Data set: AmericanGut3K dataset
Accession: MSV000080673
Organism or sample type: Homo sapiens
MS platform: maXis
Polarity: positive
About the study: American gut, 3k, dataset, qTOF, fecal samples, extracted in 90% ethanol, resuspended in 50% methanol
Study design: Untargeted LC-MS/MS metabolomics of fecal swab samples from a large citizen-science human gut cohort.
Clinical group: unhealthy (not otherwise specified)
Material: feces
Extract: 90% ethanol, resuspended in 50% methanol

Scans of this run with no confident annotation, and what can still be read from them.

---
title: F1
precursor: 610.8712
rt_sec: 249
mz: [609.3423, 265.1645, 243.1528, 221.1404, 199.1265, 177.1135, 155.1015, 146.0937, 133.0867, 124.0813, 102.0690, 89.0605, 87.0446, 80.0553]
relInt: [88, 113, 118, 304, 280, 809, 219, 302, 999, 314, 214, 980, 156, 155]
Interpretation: By mass alone: 89.0605 C4H9O2+, 87.0446 C4H7O2+. Possible markers: 89.0605 (polyethylene glycol unit). No formula scored well. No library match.

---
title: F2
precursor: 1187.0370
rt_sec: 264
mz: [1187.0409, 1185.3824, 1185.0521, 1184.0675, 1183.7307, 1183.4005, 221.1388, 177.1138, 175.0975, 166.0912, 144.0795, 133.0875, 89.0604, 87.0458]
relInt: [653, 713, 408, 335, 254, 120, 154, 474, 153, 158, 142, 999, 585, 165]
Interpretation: By mass alone: 89.0604 C4H9O2+. Possible markers: 89.0604 (polyethylene glycol unit). No formula scored well. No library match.

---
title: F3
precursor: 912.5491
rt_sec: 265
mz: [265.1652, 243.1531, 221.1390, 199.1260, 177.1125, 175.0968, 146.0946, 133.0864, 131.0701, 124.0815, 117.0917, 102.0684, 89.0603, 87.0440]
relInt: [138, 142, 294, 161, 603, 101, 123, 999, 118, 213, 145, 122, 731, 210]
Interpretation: By mass alone: 117.0917 C6H13O2+, 89.0603 C4H9O2+, 87.0440 C4H7O2+. Possible markers: 89.0603 (polyethylene glycol unit). No formula scored well. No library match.

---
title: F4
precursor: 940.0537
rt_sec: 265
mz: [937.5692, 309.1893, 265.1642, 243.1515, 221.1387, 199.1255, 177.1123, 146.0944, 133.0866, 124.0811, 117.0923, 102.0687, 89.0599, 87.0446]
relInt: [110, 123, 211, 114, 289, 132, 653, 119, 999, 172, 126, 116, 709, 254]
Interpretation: By mass alone: 89.0599 C4H9O2+, 87.0446 C4H7O2+. Possible markers: 89.0599 (polyethylene glycol unit). No formula scored well. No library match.

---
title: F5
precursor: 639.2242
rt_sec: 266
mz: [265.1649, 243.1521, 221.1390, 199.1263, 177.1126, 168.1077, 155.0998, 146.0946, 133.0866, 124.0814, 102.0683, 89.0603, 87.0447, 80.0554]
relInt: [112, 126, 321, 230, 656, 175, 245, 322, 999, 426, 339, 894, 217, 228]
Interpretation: By mass alone: 89.0603 C4H9O2+, 87.0447 C4H7O2+. Possible markers: 89.0603 (polyethylene glycol unit). No formula scored well. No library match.

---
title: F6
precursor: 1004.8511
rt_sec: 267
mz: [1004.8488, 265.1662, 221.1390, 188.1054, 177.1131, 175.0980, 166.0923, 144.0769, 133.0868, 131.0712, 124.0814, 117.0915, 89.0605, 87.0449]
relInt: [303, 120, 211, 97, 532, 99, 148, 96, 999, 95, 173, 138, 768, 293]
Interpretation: By mass alone: 117.0915 C6H13O2+, 89.0605 C4H9O2+. Possible markers: 89.0605 (polyethylene glycol unit). No formula scored well. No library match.

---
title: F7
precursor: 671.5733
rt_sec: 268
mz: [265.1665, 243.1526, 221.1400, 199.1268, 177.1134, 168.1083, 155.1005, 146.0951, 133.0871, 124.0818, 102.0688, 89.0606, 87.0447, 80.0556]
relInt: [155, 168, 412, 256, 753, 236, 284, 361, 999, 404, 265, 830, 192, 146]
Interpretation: Ion formula probably C45H76NaO2+. This spectrum alone may not be enough to confirm it. Some main peaks are unassigned, so the spectrum may be mixed.

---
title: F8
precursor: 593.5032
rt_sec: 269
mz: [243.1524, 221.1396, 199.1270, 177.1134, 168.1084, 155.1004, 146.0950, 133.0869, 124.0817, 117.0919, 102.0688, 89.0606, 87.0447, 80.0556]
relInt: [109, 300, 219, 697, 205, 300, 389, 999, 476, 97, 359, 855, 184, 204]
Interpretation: By mass alone: 87.0447 C4H7O2+. No formula scored well. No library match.

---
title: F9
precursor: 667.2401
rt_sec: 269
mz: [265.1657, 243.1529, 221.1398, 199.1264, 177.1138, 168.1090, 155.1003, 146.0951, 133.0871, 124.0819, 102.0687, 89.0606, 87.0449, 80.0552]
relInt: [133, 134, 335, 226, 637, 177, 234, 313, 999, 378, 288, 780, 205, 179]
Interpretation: By mass alone: 89.0606 C4H9O2+, 87.0449 C4H7O2+. Possible markers: 89.0606 (polyethylene glycol unit). No formula scored well. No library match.

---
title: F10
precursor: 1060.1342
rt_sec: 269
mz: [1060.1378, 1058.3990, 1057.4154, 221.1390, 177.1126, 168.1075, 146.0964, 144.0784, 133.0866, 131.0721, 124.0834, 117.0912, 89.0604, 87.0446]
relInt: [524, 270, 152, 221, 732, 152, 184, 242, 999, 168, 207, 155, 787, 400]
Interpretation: By mass alone: 146.0964 C10H12N+, 117.0912 C6H13O2+, 89.0604 C4H9O2+, 87.0446 C4H7O2+. Possible markers: 89.0604 (polyethylene glycol unit). No formula scored well. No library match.

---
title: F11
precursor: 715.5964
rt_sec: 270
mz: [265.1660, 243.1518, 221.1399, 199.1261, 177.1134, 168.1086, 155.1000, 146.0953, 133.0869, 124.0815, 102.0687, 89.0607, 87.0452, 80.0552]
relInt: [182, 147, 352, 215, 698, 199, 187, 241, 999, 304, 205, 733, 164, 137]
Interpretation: By mass alone: 146.0953 C10H12N+. No formula scored well. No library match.

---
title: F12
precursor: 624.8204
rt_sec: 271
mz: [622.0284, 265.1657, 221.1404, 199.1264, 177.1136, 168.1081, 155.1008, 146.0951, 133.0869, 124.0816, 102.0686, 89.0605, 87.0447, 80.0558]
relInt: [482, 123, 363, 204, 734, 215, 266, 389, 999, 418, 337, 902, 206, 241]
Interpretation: By mass alone: 89.0605 C4H9O2+, 87.0447 C4H7O2+. Possible markers: 89.0605 (polyethylene glycol unit). No formula scored well. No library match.

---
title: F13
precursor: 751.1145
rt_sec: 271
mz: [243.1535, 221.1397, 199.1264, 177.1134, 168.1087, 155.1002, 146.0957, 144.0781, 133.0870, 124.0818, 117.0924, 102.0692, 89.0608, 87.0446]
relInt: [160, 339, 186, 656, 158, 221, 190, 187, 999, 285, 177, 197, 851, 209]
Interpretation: By mass alone: 146.0957 C10H12N+, 87.0446 C4H7O2+. No formula scored well. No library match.

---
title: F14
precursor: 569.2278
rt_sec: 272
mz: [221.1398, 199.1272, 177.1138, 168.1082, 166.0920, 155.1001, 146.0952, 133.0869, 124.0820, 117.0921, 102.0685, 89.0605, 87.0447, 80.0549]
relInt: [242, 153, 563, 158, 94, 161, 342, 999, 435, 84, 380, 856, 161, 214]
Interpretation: By mass alone: 89.0605 C4H9O2+, 87.0447 C4H7O2+. Possible markers: 89.0605 (polyethylene glycol unit). No formula scored well. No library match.

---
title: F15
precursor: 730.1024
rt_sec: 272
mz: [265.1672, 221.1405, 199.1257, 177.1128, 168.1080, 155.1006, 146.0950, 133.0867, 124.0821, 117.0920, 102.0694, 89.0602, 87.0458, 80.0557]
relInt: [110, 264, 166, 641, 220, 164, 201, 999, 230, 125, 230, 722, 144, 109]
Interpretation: By mass alone: 89.0602 C4H9O2+. Possible markers: 89.0602 (polyethylene glycol unit). No formula scored well. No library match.

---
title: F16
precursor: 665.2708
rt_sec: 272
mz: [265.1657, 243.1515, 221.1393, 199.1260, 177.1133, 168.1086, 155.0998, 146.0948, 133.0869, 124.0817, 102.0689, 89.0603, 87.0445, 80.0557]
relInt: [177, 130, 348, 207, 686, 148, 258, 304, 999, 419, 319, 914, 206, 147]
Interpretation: By mass alone: 89.0603 C4H9O2+, 87.0445 C4H7O2+. Possible markers: 89.0603 (polyethylene glycol unit). No formula scored well. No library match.

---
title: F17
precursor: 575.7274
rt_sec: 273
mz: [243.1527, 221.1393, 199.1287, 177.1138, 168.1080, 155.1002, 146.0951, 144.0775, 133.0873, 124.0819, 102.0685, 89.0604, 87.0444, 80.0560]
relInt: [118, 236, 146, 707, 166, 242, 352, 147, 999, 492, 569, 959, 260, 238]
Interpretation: By mass alone: 89.0604 C4H9O2+, 87.0444 C4H7O2+. Possible markers: 89.0604 (polyethylene glycol unit). No formula scored well. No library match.

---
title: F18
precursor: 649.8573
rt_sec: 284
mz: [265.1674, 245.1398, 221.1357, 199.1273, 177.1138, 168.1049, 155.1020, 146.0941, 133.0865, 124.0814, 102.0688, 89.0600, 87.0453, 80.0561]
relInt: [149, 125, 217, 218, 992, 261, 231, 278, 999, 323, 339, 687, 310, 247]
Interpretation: By mass alone: 89.0600 C4H9O2+. Possible markers: 89.0600 (polyethylene glycol unit). No formula scored well. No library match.

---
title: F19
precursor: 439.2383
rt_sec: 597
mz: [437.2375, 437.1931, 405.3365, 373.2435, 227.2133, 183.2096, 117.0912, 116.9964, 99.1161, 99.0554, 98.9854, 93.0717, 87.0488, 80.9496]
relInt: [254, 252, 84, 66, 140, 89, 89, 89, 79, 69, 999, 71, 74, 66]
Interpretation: By mass alone: 117.0912 C6H13O2+, 99.1161 C7H15+, 99.0554 C4H7N2O+. No formula scored well. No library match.

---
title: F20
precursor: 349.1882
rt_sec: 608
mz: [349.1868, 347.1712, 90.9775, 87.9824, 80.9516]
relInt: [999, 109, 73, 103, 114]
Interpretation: Ion formula probably C20H26N2NaO2+.
